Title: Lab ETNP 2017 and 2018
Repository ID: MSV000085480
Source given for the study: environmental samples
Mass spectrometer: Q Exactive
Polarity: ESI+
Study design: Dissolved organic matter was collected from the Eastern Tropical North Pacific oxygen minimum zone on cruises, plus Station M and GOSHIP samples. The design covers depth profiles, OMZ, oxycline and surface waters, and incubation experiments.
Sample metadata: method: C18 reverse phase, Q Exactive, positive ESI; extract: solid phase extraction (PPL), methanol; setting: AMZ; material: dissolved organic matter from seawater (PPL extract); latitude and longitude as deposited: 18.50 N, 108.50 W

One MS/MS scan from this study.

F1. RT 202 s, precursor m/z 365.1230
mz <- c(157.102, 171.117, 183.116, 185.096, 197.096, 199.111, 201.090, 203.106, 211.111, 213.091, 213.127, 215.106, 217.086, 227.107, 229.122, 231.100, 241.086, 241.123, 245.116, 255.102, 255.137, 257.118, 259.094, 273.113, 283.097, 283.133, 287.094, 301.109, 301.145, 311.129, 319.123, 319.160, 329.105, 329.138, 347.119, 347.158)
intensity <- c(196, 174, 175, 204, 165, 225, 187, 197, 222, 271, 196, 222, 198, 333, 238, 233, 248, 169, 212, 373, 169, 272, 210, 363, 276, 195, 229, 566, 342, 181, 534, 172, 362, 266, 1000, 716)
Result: Best ion formula, uncertain: C18H21O8+.
